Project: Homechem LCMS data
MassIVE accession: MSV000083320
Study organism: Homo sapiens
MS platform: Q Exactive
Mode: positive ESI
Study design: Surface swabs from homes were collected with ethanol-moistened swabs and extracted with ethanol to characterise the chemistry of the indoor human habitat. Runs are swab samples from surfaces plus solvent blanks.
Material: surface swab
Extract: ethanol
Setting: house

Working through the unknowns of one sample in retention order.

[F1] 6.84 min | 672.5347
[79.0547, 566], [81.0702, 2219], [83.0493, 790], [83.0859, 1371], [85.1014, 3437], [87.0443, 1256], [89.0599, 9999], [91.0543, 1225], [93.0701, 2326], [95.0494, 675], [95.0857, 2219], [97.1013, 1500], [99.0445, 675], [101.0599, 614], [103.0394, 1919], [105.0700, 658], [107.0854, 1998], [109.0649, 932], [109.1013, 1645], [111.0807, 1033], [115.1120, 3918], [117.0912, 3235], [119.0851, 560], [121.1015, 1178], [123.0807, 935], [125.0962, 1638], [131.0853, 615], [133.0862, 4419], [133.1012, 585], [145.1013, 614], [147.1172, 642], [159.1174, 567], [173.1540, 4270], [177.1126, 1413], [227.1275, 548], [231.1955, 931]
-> By mass alone: 173.1540 C10H21O2+, 159.1174 C12H15+, 147.1172 C11H15+, 145.1013 C11H13+, 133.1012 C10H13+, 133.0862 C6H13O3+, 131.0853 C10H11+, 117.0912 C6H13O2+, 115.1120 C7H15O+, 111.0807 C7H11O+, 109.1013 C8H13+, 109.0649 C7H9O+, 107.0854 C8H11+, 105.0700 C8H9+, 103.0394 C4H7O3+, 101.0599 C5H9O2+, 99.0445 C5H7O2+, 97.1013 C7H13+, 95.0857 C7H11+, 95.0494 C6H7O+, 93.0701 C7H9+, 91.0543 C7H7+, 89.0599 C4H9O2+, 87.0443 C4H7O2+, 85.1014 C6H13+, 83.0859 C6H11+, 83.0493 C5H7O+, 81.0702 C6H9+, 79.0547 C6H7+.

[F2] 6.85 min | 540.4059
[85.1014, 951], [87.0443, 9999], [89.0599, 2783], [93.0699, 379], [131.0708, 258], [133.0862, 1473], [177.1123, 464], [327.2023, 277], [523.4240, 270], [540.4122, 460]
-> By mass alone: 133.0862 C6H13O3+, 89.0599 C4H9O2+, 87.0443 C4H7O2+, 85.1014 C6H13+.

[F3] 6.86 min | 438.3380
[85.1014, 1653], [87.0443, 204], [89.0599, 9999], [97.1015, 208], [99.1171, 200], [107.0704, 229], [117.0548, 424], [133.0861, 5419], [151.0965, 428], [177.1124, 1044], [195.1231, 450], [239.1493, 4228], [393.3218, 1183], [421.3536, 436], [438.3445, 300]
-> By mass alone: 133.0861 C6H13O3+, 89.0599 C4H9O2+, 85.1014 C6H13+.

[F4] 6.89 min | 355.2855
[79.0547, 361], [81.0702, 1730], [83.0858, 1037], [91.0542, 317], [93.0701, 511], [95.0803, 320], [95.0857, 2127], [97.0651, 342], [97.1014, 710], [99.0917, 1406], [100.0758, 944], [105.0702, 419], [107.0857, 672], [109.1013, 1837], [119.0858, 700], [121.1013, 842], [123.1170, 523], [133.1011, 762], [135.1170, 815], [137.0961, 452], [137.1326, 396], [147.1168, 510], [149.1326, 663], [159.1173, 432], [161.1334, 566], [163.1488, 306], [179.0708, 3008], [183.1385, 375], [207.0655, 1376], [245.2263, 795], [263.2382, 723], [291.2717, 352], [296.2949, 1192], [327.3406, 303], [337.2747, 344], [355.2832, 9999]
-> Composition C21H39O4+; not identified further. Confidence 1.00.
Fragment ions: 79.0547 C6H7+; 81.0702 C6H9+; 83.0858 C6H11+; 91.0542 C7H7+; 93.0701 C7H9+; 95.0857 C7H11+; 97.0651 C6H9O+; 97.1014 C7H13+; 105.0702 C8H9+; 107.0857 C8H11+; 109.1013 C8H13+; 119.0858 C9H11+; 123.1170 C9H15+; 133.1011 C10H13+; 135.1170 C10H15+; 137.0961 C9H13O+; 137.1326 C10H17+; 147.1168 C11H15+; 149.1326 C11H17+; 159.1173 C12H15+; 161.1334 C12H17+; 163.1488 C12H19+; 183.1385 C11H19O2+; 245.2263 C18H29+; 263.2382 C18H31O+; 337.2747 C21H37O3+; 355.2832 C21H39O4+ precursor

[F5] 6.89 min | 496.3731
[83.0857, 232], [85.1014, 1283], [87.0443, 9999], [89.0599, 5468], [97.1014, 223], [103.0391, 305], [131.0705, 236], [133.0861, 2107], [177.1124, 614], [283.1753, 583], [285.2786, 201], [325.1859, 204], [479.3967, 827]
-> By mass alone: 133.0861 C6H13O3+, 89.0599 C4H9O2+, 87.0443 C4H7O2+, 85.1014 C6H13+.

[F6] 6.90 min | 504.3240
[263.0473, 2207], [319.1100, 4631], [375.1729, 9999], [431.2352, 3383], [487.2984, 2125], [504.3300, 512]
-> Tentatively CC(C)(C)c1cc2c(c(C(C)(C)C)c1)OP(=O)(O)Oc1c(cc(C(C)(C)C)cc1C(C)(C)C)C2 (C29H43O4P, [M+NH4]+). Confidence 0.63.
Chance of each structure for C29H43O4P [M+NH4]+: CC(C)(C)c1cc2c(c(C(C)(C)C)c1)OP(=O)(O)Oc1c(cc(C(C)(C)C)cc1C(C)(C)C)C2, p=0.63; none of these, p=0.37
Fragment ions: 263.0473 C13H12O4P+; 319.1100 C17H20O4P+; 375.1729 C21H28O4P+; 431.2352 C25H36O4P+; 487.2984 C29H44O4P+; 504.3300 C29H47NO4P+ precursor

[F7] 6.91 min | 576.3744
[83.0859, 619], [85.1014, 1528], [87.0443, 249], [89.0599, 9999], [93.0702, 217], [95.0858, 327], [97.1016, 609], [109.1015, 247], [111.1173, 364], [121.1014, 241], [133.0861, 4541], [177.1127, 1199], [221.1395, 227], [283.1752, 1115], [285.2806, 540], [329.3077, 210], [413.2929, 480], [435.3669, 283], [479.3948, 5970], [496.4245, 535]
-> By mass alone: 133.0861 C6H13O3+, 97.1016 C7H13+, 89.0599 C4H9O2+, 85.1014 C6H13+, 83.0859 C6H11+.

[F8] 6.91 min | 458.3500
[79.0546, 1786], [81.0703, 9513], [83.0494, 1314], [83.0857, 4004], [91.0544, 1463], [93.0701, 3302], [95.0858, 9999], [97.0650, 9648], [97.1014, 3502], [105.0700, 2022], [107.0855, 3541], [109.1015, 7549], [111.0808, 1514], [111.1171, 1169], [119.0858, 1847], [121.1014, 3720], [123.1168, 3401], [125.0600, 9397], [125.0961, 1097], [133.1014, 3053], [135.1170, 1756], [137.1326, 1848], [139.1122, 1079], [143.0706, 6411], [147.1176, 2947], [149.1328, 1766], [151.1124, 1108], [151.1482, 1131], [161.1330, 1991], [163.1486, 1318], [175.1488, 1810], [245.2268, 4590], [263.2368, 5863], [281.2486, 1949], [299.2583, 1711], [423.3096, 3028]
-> C25H48NO6+; most likely C25H44O6 as [M+NH4]+. No structure assigned. Confidence 0.81.
Fragment ions: 79.0546 C6H7+; 81.0703 C6H9+; 83.0494 C5H7O+; 83.0857 C6H11+; 91.0544 C7H7+; 93.0701 C7H9+; 95.0858 C7H11+; 97.0650 C6H9O+; 97.1014 C7H13+; 105.0700 C8H9+; 107.0855 C8H11+; 109.1015 C8H13+; 111.0808 C7H11O+; 111.1171 C8H15+; 119.0858 C9H11+; 123.1168 C9H15+; 125.0600 C7H9O2+; 133.1014 C10H13+; 135.1170 C10H15+; 137.1326 C10H17+; 139.1122 C9H15O+; 143.0706 C7H11O3+; 147.1176 C11H15+; 149.1328 C11H17+; 151.1124 C10H15O+; 151.1482 C11H19+; 161.1330 C12H17+; 163.1486 C12H19+; 175.1488 C13H19+; 245.2268 C18H29+; 263.2368 C18H31O+; 281.2486 C18H33O2+; 299.2583 C18H35O3+; 423.3096 C25H43O5+

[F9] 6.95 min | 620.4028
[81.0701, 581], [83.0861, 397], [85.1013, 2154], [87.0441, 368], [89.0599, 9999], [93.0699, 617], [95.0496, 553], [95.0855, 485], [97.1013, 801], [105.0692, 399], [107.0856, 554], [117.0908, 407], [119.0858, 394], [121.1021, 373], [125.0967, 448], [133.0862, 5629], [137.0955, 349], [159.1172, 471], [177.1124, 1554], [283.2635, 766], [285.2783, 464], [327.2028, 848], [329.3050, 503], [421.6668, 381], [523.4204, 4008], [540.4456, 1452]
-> [M+NH4]+ of C28H58O11S; probably CCCCCCCCCCCCCCOCCOCCOCCOCCOCCOCCOCCOS(=O)(=O)O or a near isomer. Confidence 0.71.
Chance of each structure for C28H58O11S [M+NH4]+: CCCCCCCCCCCCCCOCCOCCOCCOCCOCCOCCOCCOS(=O)(=O)O, p=0.71; none of these, p=0.29
Fragment ions: 81.0701 C6H9+; 85.1013 C6H13+; 89.0599 C4H9O2+; 93.0699 C7H9+; 95.0496 C6H7O+; 95.0855 C7H11+; 97.1013 C7H13+; 107.0856 C8H11+; 117.0908 C6H13O2+; 133.0862 C6H13O3+; 159.1172 C12H15+; 177.1124 C8H17O4+; 283.2635 C18H35O2+; 285.2783 C18H37O2+; 327.2028 C14H31O8+; 329.3050 C20H41O3+; 523.4204 C28H59O8+

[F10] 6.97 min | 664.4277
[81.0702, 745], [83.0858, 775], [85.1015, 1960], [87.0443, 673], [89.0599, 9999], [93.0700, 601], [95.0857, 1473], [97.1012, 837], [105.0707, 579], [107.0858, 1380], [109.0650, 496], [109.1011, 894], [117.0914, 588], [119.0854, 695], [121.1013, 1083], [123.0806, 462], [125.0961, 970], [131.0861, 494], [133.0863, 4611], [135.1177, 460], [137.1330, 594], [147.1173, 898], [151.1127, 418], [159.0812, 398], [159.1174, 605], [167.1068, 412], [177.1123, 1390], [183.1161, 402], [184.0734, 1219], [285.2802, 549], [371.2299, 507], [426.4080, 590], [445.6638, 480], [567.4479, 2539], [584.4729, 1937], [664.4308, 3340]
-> Tentative formulas, best first: C33H62NO12+ 0.65. Assuming C33H62NO12+: fragments: 285.2802 C18H37O2+, 177.1123 C8H17O4+, 167.1068 C10H15O2+, 159.1174 C12H15+, 151.1127 C10H15O+, 147.1173 C11H15+, 137.1330 C10H17+, 135.1177 C10H15+, 133.0863 C6H13O3+, 131.0861 C10H11+, 119.0854 C9H11+, 117.0914 C6H13O2+, 109.1011 C8H13+, 109.0650 C7H9O+, 107.0858 C8H11+, 105.0707 C8H9+, 97.1012 C7H13+, 95.0857 C7H11+, 93.0700 C7H9+, 89.0599 C4H9O2+, 87.0443 C4H7O2+, 85.1015 C6H13+, 83.0858 C6H11+, 81.0702 C6H9+.

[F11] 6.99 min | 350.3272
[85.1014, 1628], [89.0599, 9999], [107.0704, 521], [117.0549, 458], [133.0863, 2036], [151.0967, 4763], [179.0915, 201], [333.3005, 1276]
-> Tentatively 2-[2-(2-tridecoxyethoxy)ethoxy]ethanol, CCCCCCCCCCCCCOCCOCCOCCO or a related isomer (C19H40O4, [M+NH4]+). Confidence 0.55.
Chance of each structure for C19H40O4 [M+NH4]+: 2-[2-(2-tridecoxyethoxy)ethoxy]ethanol, CCCCCCCCCCCCCOCCOCCOCCO, p=0.55; 2-[2-[2-(11-methyldodecoxy)ethoxy]ethoxy]ethanol, CC(C)CCCCCCCCCCOCCOCCOCCO, p=0.07; none of these, p=0.38
Fragment ions: 85.1014 C6H13+; 107.0704 C4H11O3+; 117.0549 C5H9O3+; 151.0967 C6H15O4+; 333.3005 C19H41O4+

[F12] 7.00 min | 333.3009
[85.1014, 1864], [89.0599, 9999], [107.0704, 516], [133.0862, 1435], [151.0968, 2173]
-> Tentatively 2-[2-(2-tridecoxyethoxy)ethoxy]ethanol, CCCCCCCCCCCCCOCCOCCOCCO or a related isomer (C19H40O4, [M+H]+). Likely class: Organooxygen compounds. Confidence 0.62.
Chance of each structure for C19H40O4 [M+H]+: 2-[2-(2-tridecoxyethoxy)ethoxy]ethanol, CCCCCCCCCCCCCOCCOCCOCCO, p=0.62; 2-[2-[2-(11-methyldodecoxy)ethoxy]ethoxy]ethanol, CC(C)CCCCCCCCCCOCCOCCOCCO, p=0.04; none of these, p=0.34
Fragment ions: 85.1014 C6H13+; 107.0704 C4H11O3+; 151.0968 C6H15O4+

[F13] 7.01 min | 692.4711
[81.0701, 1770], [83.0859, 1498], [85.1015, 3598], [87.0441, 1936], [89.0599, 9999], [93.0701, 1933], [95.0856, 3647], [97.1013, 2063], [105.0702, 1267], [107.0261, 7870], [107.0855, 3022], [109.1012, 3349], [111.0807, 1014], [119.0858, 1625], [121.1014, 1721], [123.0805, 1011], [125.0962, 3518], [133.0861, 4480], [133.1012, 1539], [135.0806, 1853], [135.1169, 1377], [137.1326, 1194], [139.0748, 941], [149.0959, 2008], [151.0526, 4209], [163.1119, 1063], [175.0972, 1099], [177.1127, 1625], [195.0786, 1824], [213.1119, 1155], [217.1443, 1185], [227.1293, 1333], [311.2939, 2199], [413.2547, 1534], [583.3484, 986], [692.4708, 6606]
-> By mass alone: 163.1119 C11H15O+, 137.1326 C10H17+, 135.1169 C10H15+, 135.0806 C9H11O+, 133.1012 C10H13+, 133.0861 C6H13O3+, 119.0858 C9H11+, 111.0807 C7H11O+, 109.1012 C8H13+, 107.0855 C8H11+, 105.0702 C8H9+, 97.1013 C7H13+, 95.0856 C7H11+, 93.0701 C7H9+, 89.0599 C4H9O2+, 87.0441 C4H7O2+, 85.1015 C6H13+, 83.0859 C6H11+, 81.0701 C6H9+.

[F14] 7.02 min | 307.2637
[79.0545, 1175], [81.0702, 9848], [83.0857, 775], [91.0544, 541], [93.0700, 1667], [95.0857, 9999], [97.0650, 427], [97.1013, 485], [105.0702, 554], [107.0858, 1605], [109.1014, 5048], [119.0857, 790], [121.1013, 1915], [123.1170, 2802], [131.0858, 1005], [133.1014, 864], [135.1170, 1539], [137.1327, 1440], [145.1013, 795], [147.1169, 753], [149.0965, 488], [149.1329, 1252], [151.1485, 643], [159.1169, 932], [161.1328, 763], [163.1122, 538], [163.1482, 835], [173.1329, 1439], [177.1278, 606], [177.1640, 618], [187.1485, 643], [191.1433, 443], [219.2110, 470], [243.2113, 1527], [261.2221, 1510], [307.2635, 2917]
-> C20H35O2+; most likely C20H34O2 as [M+H]+. No structure assigned. Likely class: Fatty Acyls. Confidence 0.97.
Fragment ions: 79.0545 C6H7+; 81.0702 C6H9+; 83.0857 C6H11+; 91.0544 C7H7+; 93.0700 C7H9+; 95.0857 C7H11+; 97.0650 C6H9O+; 97.1013 C7H13+; 105.0702 C8H9+; 107.0858 C8H11+; 109.1014 C8H13+; 119.0857 C9H11+; 123.1170 C9H15+; 131.0858 C10H11+; 133.1014 C10H13+; 135.1170 C10H15+; 137.1327 C10H17+; 145.1013 C11H13+; 147.1169 C11H15+; 149.0965 C10H13O+; 149.1329 C11H17+; 151.1485 C11H19+; 159.1169 C12H15+; 161.1328 C12H17+; 163.1122 C11H15O+; 163.1482 C12H19+; 177.1278 C12H17O+; 177.1640 C13H21+; 191.1433 C13H19O+; 219.2110 C16H27+; 243.2113 C18H27+; 261.2221 C18H29O+; 307.2635 C20H35O2+ precursor

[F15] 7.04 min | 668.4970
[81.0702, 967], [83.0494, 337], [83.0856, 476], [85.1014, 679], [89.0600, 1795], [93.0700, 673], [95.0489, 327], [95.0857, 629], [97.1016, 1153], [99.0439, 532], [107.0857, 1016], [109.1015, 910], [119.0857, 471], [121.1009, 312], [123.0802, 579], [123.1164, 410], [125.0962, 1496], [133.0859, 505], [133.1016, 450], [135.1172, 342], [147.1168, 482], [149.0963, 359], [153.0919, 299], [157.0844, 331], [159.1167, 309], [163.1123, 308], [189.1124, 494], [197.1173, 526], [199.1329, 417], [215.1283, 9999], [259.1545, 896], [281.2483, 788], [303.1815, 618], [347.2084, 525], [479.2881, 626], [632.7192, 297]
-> Ion formula probably C34H70NO11+. Another ion of the same compound would help confirm this. Confidence 0.66.
Fragment ions: 81.0702 C6H9+; 83.0856 C6H11+; 85.1014 C6H13+; 89.0600 C4H9O2+; 93.0700 C7H9+; 95.0857 C7H11+; 97.1016 C7H13+; 99.0439 C5H7O2+; 107.0857 C8H11+; 109.1015 C8H13+; 119.0857 C9H11+; 123.1164 C9H15+; 133.0859 C6H13O3+; 133.1016 C10H13+; 147.1168 C11H15+; 189.1124 C9H17O4+; 197.1173 C11H17O3+; 199.1329 C11H19O3+; 215.1283 C11H19O4+; 259.1545 C13H23O5+; 281.2483 C18H33O2+; 303.1815 C15H27O6+; 347.2084 C17H31O7+

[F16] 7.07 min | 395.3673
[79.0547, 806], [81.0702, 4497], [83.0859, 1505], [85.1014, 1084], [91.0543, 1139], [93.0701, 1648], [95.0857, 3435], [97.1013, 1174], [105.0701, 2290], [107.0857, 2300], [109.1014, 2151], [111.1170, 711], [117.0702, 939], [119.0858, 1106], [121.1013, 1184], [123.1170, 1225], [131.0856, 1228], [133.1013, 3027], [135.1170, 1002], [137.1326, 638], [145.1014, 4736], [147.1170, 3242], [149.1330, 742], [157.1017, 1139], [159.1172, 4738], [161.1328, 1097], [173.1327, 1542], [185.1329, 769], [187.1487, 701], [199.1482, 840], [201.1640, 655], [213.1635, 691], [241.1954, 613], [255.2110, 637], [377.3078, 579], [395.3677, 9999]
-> C29H47+; most likely C29H50O2 as [M+H-2H2O]+. No structure assigned. Confidence 0.85.
Fragment ions: 79.0547 C6H7+; 81.0702 C6H9+; 83.0859 C6H11+; 85.1014 C6H13+; 91.0543 C7H7+; 93.0701 C7H9+; 95.0857 C7H11+; 97.1013 C7H13+; 105.0701 C8H9+; 107.0857 C8H11+; 109.1014 C8H13+; 111.1170 C8H15+; 117.0702 C9H9+; 119.0858 C9H11+; 123.1170 C9H15+; 131.0856 C10H11+; 133.1013 C10H13+; 135.1170 C10H15+; 137.1326 C10H17+; 145.1014 C11H13+; 147.1170 C11H15+; 149.1330 C11H17+; 157.1017 C12H13+; 159.1172 C12H15+; 161.1328 C12H17+; 173.1327 C13H17+; 185.1329 C14H17+; 187.1487 C14H19+; 199.1482 C15H19+; 201.1640 C15H21+; 213.1635 C16H21+; 241.1954 C18H25+; 255.2110 C19H27+; 395.3677 C29H47+ precursor
